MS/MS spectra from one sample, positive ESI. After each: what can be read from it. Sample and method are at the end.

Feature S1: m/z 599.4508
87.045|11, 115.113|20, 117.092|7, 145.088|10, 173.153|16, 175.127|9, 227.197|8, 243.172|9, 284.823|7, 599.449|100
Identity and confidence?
Ion formula probably C32H64NaO8+. This ion alone may not settle the call. Eluted at 8.6 min.

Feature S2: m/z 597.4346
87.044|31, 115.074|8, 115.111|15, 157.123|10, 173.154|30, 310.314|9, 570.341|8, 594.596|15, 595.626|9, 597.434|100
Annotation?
Ion formula probably C32H62NaO8+. This ion alone may not settle the call. Eluted at 8.7 min.

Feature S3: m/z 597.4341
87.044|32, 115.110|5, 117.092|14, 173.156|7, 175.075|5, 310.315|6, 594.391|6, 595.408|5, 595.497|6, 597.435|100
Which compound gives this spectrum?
Ion formula probably C32H62NaO8+. This ion alone may not settle the call. Eluted at 8.7 min.

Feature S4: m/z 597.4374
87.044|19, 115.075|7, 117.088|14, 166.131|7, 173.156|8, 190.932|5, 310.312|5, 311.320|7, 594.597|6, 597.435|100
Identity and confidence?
Ion formula probably C32H62NaO8+. This ion alone may not settle the call. Eluted at 8.7 min.

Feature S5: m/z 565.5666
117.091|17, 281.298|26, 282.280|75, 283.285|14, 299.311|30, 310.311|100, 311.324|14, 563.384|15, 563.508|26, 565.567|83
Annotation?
C36H73N2O2+; most likely C36H72N2O2 as [M+H]+. No structure assigned. Eluted at 8.8 min.

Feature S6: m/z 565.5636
175.132|16, 281.304|16, 282.278|64 C18H36NO+, 296.296|18 C19H38NO+, 309.305|16, 310.308|100 C20H40NO+, 311.306|19 C19H39N2O+, 328.355|15 C21H46NO+, 562.337|22, 565.563|94 C36H73N2O2+ (precursor)
Best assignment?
[M+H]+ of C36H72N2O2; a weak lead is N-[2-(hexadecanoylamino)ethyl]octadecanamide, CCCCCCCCCCCCCCCCCC(=O)NCCNC(=O)CCCCCCCCCCCCCCC or something close to it. A better scan would help confirm this. Eluted at 8.8 min.
Candidates for C36H72N2O2 [M+H]+, with the chance of each: N-[2-(hexadecanoylamino)ethyl]octadecanamide, CCCCCCCCCCCCCCCCCC(=O)NCCNC(=O)CCCCCCCCCCCCCCC 0.66; none of these 0.34

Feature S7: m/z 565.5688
281.295|14 C18H37N2+, 282.280|84 C18H36NO+, 283.283|18, 299.308|13, 300.313|6, 309.327|16 C20H41N2+, 310.310|60 C20H40NO+, 311.315|10, 327.336|19 C20H43N2O+, 565.569|100 C36H73N2O2+ (precursor)
What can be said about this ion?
[M+H]+ of C36H72N2O2; probably N-[2-(hexadecanoylamino)ethyl]octadecanamide, CCCCCCCCCCCCCCCCCC(=O)NCCNC(=O)CCCCCCCCCCCCCCC or a near isomer. Eluted at 8.9 min.
Candidates for C36H72N2O2 [M+H]+, with the chance of each: N-[2-(hexadecanoylamino)ethyl]octadecanamide, CCCCCCCCCCCCCCCCCC(=O)NCCNC(=O)CCCCCCCCCCCCCCC 0.72; none of these 0.28

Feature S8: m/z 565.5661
215.143|4, 281.295|12 C18H37N2+, 282.280|72 C18H36NO+, 283.282|13, 299.308|13, 309.327|10 C20H41N2+, 310.310|65 C20H40NO+, 311.314|18, 327.337|9 C20H43N2O+, 565.566|100 C36H73N2O2+ (precursor)
What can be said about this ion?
[M+H]+ of C36H72N2O2; probably N-[2-(hexadecanoylamino)ethyl]octadecanamide, CCCCCCCCCCCCCCCCCC(=O)NCCNC(=O)CCCCCCCCCCCCCCC or a near isomer. Class: Fatty Acyls. Eluted at 8.9 min.
Candidates for C36H72N2O2 [M+H]+, with the chance of each: N-[2-(hexadecanoylamino)ethyl]octadecanamide, CCCCCCCCCCCCCCCCCC(=O)NCCNC(=O)CCCCCCCCCCCCCCC 0.72; none of these 0.28

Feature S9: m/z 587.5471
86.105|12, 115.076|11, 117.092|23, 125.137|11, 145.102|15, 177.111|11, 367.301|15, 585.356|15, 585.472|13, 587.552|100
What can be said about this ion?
Ion formula probably C36H72N2NaO2+. This ion alone may not settle the call. Eluted at 8.9 min.

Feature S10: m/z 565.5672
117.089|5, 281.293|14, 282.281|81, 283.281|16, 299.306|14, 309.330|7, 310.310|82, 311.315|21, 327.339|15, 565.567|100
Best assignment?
The ion is C36H73N2O2+. A better scan would help confirm this. Eluted at 8.9 min.

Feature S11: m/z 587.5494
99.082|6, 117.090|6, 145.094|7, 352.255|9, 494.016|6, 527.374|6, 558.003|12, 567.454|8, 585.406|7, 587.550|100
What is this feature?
Ion formula probably C36H72N2NaO2+. This ion alone may not settle the call. Eluted at 8.9 min.

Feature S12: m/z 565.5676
281.290|10, 282.280|64 C18H36NO+, 283.282|14, 299.306|11 C18H39N2O+, 309.327|11 C20H41N2+, 310.312|70 C20H40NO+, 311.312|13, 327.339|16, 328.338|5, 565.568|100 C36H73N2O2+ (precursor)
Annotation?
[M+H]+ of C36H72N2O2; probably N-[2-(hexadecanoylamino)ethyl]octadecanamide, CCCCCCCCCCCCCCCCCC(=O)NCCNC(=O)CCCCCCCCCCCCCCC or a near isomer. Class: Fatty Acyls. Eluted at 8.9 min.
Candidates for C36H72N2O2 [M+H]+, with the chance of each: N-[2-(hexadecanoylamino)ethyl]octadecanamide, CCCCCCCCCCCCCCCCCC(=O)NCCNC(=O)CCCCCCCCCCCCCCC 0.73; none of these 0.27

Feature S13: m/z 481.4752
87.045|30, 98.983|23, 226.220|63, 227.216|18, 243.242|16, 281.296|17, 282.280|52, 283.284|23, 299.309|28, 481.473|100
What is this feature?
Low-mass fragments fit 87.045 C4H7O2+. Eluted at 9.1 min.

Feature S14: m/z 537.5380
137.108|14 C8H13N2+, 223.063|12, 281.297|13, 282.278|100 C18H36NO+, 283.277|12, 299.306|36 C18H39N2O+, 300.308|14, 371.102|21, 535.371|11, 537.539|49 C34H69N2O2+ (precursor)
Best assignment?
Ion formula probably C34H69N2O2+. A better scan would help confirm this. Eluted at 9.1 min.
Candidates for C34H68N2O2 [M+H]+, with the chance of each: N-[2-(hexadecanoylamino)ethyl]hexadecanamide, CCCCCCCCCCCCCCCC(=O)NCCNC(=O)CCCCCCCCCCCCCCC 0.22; 2-hexyl-N-[2-(2-hexyldecanoylamino)ethyl]decanamide, CCCCCCCCC(CCCCCC)C(=O)NCCNC(=O)C(CCCCCC)CCCCCCCC 0.06; none of these 0.72

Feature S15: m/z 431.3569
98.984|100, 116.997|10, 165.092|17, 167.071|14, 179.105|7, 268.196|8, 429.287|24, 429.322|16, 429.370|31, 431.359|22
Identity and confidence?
Low-mass fragments fit 165.092 C10H13O2+. Eluted at 9.1 min.

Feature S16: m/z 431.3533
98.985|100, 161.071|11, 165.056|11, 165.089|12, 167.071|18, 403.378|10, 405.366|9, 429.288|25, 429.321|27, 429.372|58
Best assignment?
Ion formula probably C28H47O3+. A better scan would help confirm this. Some main peaks are unassigned, so the spectrum may be mixed. Eluted at 9.1 min.

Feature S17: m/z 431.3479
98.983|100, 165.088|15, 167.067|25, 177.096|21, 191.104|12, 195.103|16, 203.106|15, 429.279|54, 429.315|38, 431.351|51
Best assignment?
No annotation. Eluted at 9.1 min.

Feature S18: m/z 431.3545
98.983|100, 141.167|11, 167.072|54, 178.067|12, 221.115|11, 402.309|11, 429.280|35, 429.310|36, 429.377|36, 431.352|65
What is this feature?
Ion formula probably C28H47O3+. A better scan would help confirm this. Some main peaks are unassigned, so the spectrum may be mixed. Eluted at 9.2 min.

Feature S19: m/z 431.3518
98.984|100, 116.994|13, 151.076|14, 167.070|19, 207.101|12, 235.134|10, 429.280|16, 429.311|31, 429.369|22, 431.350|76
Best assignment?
Ion formula probably C28H47O3+. Some main peaks are unassigned, so the spectrum may be mixed. Eluted at 9.2 min.

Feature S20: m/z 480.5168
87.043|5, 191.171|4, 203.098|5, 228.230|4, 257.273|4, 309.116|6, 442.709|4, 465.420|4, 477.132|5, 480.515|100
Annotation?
Ion formula probably C32H66NO+. A better scan would help confirm this. Eluted at 9.3 min.

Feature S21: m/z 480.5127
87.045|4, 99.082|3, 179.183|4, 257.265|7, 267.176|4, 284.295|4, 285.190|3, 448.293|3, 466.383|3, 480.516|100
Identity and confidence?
Ion formula probably C32H66NO+. A better scan would help confirm this. Eluted at 9.4 min.

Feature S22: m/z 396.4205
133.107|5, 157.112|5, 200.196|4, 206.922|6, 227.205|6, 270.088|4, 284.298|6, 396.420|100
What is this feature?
Ion formula probably C26H54NO+. A better scan would help confirm this. Eluted at 9.4 min.

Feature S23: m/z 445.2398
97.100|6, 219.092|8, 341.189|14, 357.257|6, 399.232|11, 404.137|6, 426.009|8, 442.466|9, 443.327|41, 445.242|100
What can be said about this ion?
Losses from the precursor: CH2O2 to 399.232. Low-mass fragments fit 97.100 C7H13+. Eluted at 9.4 min.

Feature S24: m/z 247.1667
80.948|13, 124.088|100 C6H10N3+, 125.084|7, 149.091|5, 165.109|9, 206.147|8, 217.998|6, 230.143|4, 247.169|27 C12H19N6+ (precursor)
Best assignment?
Ion formula probably C12H19N6+. A better scan would help confirm this. Eluted at 9.5 min.

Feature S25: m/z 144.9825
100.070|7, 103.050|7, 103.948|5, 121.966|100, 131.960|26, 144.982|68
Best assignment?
Ion formula probably C5H2N2NaS+. A better scan would help confirm this. Some main peaks are unassigned, so the spectrum may be mixed. Eluted at 9.5 min.

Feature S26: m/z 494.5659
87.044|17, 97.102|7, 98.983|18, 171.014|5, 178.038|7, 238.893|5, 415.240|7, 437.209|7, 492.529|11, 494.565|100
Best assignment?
Ion formula probably C34H72N+. A better scan would help confirm this. Eluted at 9.6 min.

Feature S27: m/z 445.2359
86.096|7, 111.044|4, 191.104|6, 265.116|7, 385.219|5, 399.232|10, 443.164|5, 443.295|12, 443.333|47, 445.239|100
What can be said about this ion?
Low-mass fragments fit 111.044 C6H7O2+, 86.096 C5H12N+. Eluted at 9.6 min.

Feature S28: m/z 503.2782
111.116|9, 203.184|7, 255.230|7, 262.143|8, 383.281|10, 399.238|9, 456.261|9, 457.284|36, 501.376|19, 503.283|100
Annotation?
Low-mass fragments fit 111.116 C8H15+. Eluted at 9.6 min.

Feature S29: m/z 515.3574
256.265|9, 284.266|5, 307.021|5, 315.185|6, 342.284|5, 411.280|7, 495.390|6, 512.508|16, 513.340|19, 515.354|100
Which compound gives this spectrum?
Ion formula probably C28H51O8+. Eluted at 9.6 min.

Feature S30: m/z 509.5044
226.215|13 C14H28NO+, 253.267|27, 254.247|69 C16H32NO+, 255.250|27, 271.273|20 C16H35N2O+, 281.298|20, 282.278|90 C18H36NO+, 283.276|12, 299.308|28, 509.503|100 C32H65N2O2+ (precursor)
Which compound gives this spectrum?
Ion formula probably C32H65N2O2+. A better scan would help confirm this. Eluted at 9.6 min.
Candidates for C32H64N2O2 [M+H]+, with the chance of each: N-[2-(tetradecanoylamino)ethyl]hexadecanamide, CCCCCCCCCCCCCCCC(=O)NCCNC(=O)CCCCCCCCCCCCC 0.11; N-[4-(tetradecanoylamino)butyl]tetradecanamide, CCCCCCCCCCCCCC(=O)NCCCCNC(=O)CCCCCCCCCCCCC 0.03; none of these 0.86

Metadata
Organism or sample type: Homo sapiens
Acquired on: maXis impact HD
Study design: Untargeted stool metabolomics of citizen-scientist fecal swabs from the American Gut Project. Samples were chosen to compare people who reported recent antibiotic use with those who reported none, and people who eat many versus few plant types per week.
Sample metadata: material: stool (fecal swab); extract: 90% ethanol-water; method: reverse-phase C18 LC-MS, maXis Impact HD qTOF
Project: American Gut Phase 1 - Metabolomics
Keywords: human, stool, fecal, metabolome
Accession: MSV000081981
